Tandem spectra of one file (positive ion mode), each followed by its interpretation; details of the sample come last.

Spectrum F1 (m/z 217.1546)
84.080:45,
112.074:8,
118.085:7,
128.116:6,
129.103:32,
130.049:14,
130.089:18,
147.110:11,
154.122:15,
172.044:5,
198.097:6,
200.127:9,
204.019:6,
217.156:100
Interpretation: Precursor loses NH3 to 200.127. By mass alone: 154.122 C9H16NO+, 130.049 C5H8NO3+, 84.080 C5H10N+. Often a marker: 84.080 (lysine or pipecolate immonium); isomers are possible. No confident formula. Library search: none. RT 0.5 min.

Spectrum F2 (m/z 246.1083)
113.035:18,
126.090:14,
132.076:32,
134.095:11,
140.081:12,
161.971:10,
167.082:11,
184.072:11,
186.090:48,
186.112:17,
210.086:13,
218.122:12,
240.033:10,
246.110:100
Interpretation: Precursor loses 2 H2O to 210.086. By mass alone: 167.082 C8H11N2O2+, 140.081 C6H10N3O+. No confident formula. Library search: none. RT 0.6 min.

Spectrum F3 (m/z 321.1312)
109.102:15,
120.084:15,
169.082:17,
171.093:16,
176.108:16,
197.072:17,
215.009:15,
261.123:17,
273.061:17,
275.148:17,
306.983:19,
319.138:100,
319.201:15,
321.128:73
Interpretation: No confident formula. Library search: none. RT 0.7 min.

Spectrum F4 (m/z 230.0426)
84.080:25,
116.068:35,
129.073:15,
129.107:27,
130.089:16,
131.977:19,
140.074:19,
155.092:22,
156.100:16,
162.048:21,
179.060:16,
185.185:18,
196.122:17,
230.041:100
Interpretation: No confident formula. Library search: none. RT 1.0 min.

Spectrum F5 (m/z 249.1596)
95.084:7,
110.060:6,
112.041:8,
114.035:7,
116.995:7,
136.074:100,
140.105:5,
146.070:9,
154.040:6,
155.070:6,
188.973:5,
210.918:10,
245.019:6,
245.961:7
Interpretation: Best ion formula, uncertain: C14H21N2O2+. Possibly formed in the source. Some main peaks are unassigned, so the spectrum may be mixed. RT 1.4 min.

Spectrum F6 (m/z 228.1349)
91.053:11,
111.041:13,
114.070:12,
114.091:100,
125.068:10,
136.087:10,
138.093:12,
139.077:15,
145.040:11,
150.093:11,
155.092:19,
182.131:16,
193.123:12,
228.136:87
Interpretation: By mass alone: 136.087 C7H10N3+, 114.091 C6H12NO+. No confident formula. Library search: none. RT 1.5 min.

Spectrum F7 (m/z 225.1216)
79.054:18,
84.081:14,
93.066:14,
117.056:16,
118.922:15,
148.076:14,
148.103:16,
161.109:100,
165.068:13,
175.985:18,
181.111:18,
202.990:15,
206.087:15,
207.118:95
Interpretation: By mass alone: 84.081 C5H10N+, 79.054 C6H7+. No confident formula. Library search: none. RT 2.1 min.

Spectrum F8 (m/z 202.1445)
85.065:9 (C5H9O+),
86.096:77 (C5H12N+),
132.101:100 (C6H14NO2+ (C4H6O lost)),
133.106:13,
156.137:19 (C9H18NO+ (CH2O2 lost)),
184.135:11,
202.142:10 (precursor)
Interpretation: C10H20NO3+; most likely C10H19NO3 as [M+H]+. No structure assigned. Likely class: Carboxylic acids and derivatives. (p = 0.81). RT 2.8 min.
Chance of each structure for C10H19NO3 [M+H]+: 3-methyl-2-(2-methylpropanoylamino)pentanoic acid, CCC(C)C(NC(=O)C(C)C)C(=O)O 6%; C4:0 N-Acyl Leucine, CCCC(=O)NC(CC(C)C)C(=O)O 4%; not listed 90%

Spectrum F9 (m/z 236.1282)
120.080:100 (C8H10N+),
121.084:4,
126.089:3,
149.065:5,
159.120:5,
166.086:55 (C9H12NO2+ (C4H6O lost)),
167.089:10,
181.073:4,
193.089:4,
209.167:3,
236.131:7
Interpretation: [M+H]+ of C13H17NO3; a weak lead is Phe-C4:0, CCCC(=O)NC(Cc1ccccc1)C(=O)O or something close to it. The call may need more than this one scan. (p = 0.52). RT 2.9 min.
Chance of each structure for C13H17NO3 [M+H]+: Phe-C4:0, CCCC(=O)NC(Cc1ccccc1)C(=O)O 12%; 2-(2-methylpropanoylamino)-3-phenylpropanoic acid, CC(C)C(=O)NC(Cc1ccccc1)C(=O)O 4%; not listed 84%

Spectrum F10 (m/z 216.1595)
85.065:19 (C5H9O+),
86.096:75 (C5H12N+),
95.052:8,
97.060:8,
99.081:12 (C6H11O+),
118.088:65,
119.091:12,
126.046:8,
132.103:100 (C6H14NO2+ (C5H8O lost)),
149.083:9,
170.157:25,
179.147:10,
181.102:11,
198.147:14 (C11H20NO2+ (H2O lost))
Interpretation: Best ion formula, uncertain: C11H22NO3+. The call may need more than this one scan. (p = 0.72). RT 3.0 min.

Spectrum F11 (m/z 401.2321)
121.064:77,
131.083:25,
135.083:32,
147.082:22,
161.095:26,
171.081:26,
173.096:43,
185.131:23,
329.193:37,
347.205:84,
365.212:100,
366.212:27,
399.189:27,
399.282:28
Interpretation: C24H33O5+; most likely C24H32O5 as [M+H]+. No structure assigned. RT 3.1 min.

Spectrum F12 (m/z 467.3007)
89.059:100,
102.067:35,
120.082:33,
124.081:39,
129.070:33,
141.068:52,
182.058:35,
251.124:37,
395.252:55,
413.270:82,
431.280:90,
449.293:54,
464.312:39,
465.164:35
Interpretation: By mass alone: 129.070 C10H9+, 89.059 C4H9O2+. Often a marker: 89.059 (polyethylene glycol unit); isomers are possible. No confident formula. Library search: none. RT 3.1 min.

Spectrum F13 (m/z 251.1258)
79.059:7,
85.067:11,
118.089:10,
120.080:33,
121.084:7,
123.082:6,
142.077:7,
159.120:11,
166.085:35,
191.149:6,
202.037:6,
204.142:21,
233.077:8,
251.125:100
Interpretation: By mass alone: 120.080 C8H10N+. Often a marker: 120.080 (phenylalanine immonium); isomers are possible. No confident formula. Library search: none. RT 3.1 min.

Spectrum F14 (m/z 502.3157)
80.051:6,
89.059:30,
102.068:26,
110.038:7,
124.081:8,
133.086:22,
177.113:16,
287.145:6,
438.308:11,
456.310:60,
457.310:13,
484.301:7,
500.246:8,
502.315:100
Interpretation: Precursor loses CH2O2 to 456.310. By mass alone: 133.086 C6H13O3+, 89.059 C4H9O2+. Often a marker: 133.086 (polyethylene glycol unit), 89.059 (polyethylene glycol unit); isomers are possible. No confident formula. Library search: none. RT 3.1 min.

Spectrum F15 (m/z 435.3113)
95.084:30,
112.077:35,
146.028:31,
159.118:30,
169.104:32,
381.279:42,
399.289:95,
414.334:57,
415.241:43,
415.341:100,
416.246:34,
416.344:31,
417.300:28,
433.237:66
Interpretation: Best ion formula, uncertain: C26H43O5+. Some main peaks are unassigned, so the spectrum may be mixed. RT 3.1 min.

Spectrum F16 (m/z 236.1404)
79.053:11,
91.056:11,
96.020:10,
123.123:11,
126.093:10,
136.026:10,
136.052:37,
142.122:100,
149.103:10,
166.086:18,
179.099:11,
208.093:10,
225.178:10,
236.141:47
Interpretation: By mass alone: 142.122 C8H16NO+. No confident formula. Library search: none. RT 3.1 min.

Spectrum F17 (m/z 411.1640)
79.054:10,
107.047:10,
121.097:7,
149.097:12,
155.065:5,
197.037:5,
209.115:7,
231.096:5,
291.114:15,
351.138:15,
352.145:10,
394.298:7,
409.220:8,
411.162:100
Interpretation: Best ion formula, uncertain: C18H28NaO9+. This scan alone may not settle the call. RT 3.2 min.

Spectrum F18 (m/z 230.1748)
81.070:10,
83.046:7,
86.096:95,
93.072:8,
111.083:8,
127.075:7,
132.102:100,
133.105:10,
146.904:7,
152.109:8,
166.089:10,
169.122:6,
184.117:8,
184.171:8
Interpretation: By mass alone: 169.122 C10H17O2+, 132.102 C6H14NO2+, 86.096 C5H12N+. Often a marker: 86.096 (leucine or isoleucine immonium); isomers are possible. Tentative formulas, best first: C12H24NO3+, score 0.49. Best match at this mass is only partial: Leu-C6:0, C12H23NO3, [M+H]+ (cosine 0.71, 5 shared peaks). RT 3.3 min.

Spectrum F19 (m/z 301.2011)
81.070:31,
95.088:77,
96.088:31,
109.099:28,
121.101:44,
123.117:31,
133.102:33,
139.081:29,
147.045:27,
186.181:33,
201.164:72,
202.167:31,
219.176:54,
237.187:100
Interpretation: Best ion formula, uncertain: C16H29O5+. Some main peaks are unassigned, so the spectrum may be mixed. RT 3.3 min.

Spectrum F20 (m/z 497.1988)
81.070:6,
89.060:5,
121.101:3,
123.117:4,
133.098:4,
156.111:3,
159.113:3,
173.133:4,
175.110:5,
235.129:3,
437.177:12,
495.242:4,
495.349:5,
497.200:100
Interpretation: Precursor loses C2H4O2 to 437.177. By mass alone: 121.101 C9H13+, 89.060 C4H9O2+, 81.070 C6H9+. Often a marker: 89.060 (polyethylene glycol unit); isomers are possible. No confident formula. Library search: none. RT 3.4 min.

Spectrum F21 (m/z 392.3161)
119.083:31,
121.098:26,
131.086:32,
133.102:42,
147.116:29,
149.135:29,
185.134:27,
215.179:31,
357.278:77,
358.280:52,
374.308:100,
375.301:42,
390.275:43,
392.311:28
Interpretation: Ion formula C24H42NO3+; adduct and structure open. RT 3.4 min.

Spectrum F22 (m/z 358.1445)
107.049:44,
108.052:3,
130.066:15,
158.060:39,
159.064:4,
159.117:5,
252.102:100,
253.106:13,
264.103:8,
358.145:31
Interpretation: C23H20NO3+; most likely C23H19NO3 as [M+H]+. No structure assigned. RT 3.4 min.

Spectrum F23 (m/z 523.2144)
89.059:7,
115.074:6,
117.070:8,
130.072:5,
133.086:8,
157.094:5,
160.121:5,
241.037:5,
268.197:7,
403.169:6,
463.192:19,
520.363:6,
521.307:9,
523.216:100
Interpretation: Precursor loses C2H4O2 to 463.192. By mass alone: 133.086 C6H13O3+, 117.070 C9H9+. Often a marker: 133.086 (polyethylene glycol unit); isomers are possible. No confident formula. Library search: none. RT 3.5 min.

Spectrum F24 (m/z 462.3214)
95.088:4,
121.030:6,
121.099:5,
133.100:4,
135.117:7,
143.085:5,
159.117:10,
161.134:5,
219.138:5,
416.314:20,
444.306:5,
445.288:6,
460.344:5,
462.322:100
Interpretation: Ion formula C27H44NO5+; adduct and structure open. RT 3.5 min.

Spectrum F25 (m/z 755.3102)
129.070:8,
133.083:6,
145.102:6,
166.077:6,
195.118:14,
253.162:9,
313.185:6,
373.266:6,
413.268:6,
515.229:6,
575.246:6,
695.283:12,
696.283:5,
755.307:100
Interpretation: Precursor loses C6H12O6 to 575.246. By mass alone: 129.070 C10H9+. No confident formula. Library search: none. RT 3.8 min.

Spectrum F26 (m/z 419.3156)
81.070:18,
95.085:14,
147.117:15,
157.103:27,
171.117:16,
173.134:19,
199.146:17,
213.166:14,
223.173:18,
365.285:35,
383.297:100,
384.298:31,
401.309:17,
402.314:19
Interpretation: Ion formula C26H43O4+; adduct and structure open. RT 3.9 min.

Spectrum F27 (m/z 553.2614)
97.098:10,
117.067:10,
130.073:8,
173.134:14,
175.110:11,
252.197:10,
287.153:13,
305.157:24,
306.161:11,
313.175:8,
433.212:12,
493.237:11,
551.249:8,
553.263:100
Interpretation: Best ion formula, uncertain: C26H42NaO11+. This scan alone may not settle the call. RT 4.1 min.

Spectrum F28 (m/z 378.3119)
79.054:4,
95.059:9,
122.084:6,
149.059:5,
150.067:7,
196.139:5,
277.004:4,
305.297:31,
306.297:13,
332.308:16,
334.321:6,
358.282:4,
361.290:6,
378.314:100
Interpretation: Precursor loses CO2 to 334.321. By mass alone: 79.054 C6H7+. No confident formula. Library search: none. RT 4.3 min.

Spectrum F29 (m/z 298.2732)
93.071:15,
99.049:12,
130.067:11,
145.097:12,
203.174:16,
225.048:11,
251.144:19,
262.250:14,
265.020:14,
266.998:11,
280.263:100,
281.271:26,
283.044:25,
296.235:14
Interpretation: Ion formula C18H36NO2+; adduct and structure open. This scan alone may not settle the call. Some main peaks are unassigned, so the spectrum may be mixed. RT 4.4 min.

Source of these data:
Species: Homo sapiens
MS platform: maXis
Preparation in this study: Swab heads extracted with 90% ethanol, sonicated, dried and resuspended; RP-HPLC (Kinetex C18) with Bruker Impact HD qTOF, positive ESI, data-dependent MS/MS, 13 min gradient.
Method: RP C18 LC-MS/MS positive, maXis qTOF
Extract: 90% ethanol
Material: feces (swab extract)
Data set: AMG 500 antibiotics 09222016
